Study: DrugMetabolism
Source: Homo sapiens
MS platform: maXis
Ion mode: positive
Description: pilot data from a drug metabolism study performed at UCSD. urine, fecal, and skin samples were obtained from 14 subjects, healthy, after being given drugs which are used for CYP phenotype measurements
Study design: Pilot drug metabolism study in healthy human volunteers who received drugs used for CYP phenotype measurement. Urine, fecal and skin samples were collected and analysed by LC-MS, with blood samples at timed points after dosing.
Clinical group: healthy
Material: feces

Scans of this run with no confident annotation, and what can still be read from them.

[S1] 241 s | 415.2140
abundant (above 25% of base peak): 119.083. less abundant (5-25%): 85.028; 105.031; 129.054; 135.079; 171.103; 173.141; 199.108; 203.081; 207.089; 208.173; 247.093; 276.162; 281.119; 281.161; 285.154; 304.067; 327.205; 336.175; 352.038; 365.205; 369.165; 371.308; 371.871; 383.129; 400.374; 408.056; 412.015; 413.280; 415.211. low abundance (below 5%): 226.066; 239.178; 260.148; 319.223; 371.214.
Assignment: Ion formula C24H31O6+; adduct and structure open. A better scan would help confirm this.
Annotated peaks: 85.028 = C4H5O2+; 119.083 = C9H11+; 129.054 = C6H9O3+; 135.079 = C9H11O+; 239.178 = C18H23+ loss of C6H8O6; 247.093 = C14H15O4+ loss of C10H16O2; 281.119 = C18H17O3+ loss of C6H14O3; 369.165 = C22H25O5+ loss of C2H6O; 415.211 = C24H31O6+ (precursor)

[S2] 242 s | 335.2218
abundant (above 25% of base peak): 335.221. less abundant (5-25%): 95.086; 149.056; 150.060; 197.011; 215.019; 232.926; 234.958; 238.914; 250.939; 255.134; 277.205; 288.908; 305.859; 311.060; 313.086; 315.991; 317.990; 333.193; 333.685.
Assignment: Best ion formula, uncertain: C18H32NaO4+. A better scan would help confirm this.

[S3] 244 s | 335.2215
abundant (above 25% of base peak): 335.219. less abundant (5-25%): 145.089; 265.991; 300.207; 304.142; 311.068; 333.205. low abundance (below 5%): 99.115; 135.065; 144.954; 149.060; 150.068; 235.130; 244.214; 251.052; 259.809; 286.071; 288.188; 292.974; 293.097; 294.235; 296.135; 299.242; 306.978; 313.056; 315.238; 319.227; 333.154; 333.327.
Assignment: Best ion formula, uncertain: C18H32NaO4+. A better scan would help confirm this.

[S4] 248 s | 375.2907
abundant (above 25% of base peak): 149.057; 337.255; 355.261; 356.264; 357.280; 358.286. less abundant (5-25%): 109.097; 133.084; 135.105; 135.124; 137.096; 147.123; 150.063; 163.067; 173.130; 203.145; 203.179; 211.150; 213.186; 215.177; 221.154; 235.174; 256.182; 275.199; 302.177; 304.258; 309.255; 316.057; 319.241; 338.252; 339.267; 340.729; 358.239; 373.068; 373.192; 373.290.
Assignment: Best ion formula, uncertain: C24H39O3+.

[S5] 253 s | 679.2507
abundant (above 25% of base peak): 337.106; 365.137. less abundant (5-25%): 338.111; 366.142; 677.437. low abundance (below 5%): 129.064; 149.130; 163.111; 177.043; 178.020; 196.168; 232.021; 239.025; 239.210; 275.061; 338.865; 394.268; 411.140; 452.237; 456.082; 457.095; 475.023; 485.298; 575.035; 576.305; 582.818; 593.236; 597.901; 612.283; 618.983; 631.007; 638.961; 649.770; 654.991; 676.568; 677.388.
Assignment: Best ion formula, uncertain: C38H40NaO10+. This ion alone may not settle the call.

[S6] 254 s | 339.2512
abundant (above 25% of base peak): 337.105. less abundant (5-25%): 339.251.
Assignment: Best ion formula, uncertain: C18H36NaO4+. A better scan would help confirm this. Some main peaks are unassigned, so the spectrum may be mixed.

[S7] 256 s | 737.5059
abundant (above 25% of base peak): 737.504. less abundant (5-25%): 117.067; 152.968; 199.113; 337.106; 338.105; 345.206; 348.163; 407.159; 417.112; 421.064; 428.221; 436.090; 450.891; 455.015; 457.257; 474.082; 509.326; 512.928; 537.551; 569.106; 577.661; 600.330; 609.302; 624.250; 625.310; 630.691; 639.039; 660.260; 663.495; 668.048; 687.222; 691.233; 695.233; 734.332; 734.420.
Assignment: Best ion formula, uncertain: C36H74NaO13+. This ion alone may not settle the call.

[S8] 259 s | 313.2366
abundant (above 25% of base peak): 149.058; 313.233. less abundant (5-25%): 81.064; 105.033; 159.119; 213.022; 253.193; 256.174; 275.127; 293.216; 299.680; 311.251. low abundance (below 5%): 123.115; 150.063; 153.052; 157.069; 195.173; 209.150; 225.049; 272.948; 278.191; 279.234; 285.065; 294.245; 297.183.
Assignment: Likely formula C18H32O4 ([M+H]+, ion C18H33O4+). A better scan would help confirm this.
Annotated peaks: 105.033 = C7H5O+; 149.058 = C9H9O2+ loss of C9H24O2; 153.052 = C8H9O3+ loss of C10H24O; 195.173 = C13H23O+ loss of C5H10O3; 313.233 = C18H33O4+ (precursor)

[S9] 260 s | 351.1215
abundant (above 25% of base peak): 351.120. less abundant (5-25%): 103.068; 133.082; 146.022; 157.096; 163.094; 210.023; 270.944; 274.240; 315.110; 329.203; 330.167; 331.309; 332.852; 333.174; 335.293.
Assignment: Ion formula C19H20NaO5+; adduct and structure open. This ion alone may not settle the call.

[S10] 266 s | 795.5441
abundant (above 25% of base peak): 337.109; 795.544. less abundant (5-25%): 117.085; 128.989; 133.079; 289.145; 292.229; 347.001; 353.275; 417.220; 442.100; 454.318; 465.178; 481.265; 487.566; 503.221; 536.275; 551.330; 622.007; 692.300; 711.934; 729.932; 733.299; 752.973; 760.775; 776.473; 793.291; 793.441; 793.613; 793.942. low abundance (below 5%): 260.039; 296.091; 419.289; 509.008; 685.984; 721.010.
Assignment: Best ion formula, uncertain: C39H80NaO14+. This ion alone may not settle the call.

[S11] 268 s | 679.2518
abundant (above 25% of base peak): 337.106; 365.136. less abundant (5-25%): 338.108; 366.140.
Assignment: Best ion formula, uncertain: C38H40NaO10+. This ion alone may not settle the call.

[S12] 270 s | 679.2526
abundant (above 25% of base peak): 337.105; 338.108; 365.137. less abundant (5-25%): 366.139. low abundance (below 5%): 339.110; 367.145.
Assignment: Best ion formula, uncertain: C38H40NaO10+. This ion alone may not settle the call.

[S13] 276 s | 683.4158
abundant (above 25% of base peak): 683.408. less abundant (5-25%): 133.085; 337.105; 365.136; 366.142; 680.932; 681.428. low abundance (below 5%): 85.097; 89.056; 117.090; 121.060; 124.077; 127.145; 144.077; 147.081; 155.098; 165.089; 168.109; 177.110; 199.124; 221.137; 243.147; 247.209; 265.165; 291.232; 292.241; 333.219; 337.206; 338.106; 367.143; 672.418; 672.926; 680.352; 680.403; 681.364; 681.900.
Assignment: Formula candidates: C40H59O9+ (66% of fragment height).

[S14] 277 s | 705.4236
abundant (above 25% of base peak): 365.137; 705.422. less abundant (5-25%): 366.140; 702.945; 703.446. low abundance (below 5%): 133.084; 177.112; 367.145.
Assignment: Formula candidates: C39H61O11+ (72% of fragment height).

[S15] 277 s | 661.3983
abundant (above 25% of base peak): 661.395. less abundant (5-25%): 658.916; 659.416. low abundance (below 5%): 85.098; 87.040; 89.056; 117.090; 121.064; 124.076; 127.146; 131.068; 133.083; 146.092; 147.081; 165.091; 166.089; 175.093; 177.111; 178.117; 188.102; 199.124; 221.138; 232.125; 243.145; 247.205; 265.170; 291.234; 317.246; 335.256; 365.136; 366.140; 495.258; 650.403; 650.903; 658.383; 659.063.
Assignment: Best ion formula, uncertain: C30H61O15+.

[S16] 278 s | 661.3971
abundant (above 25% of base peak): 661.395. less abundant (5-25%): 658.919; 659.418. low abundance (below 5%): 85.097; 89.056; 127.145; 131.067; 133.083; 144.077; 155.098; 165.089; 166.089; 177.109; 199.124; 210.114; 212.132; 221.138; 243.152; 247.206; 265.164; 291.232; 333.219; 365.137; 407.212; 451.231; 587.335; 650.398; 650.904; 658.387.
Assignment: Best ion formula, uncertain: C30H61O15+.
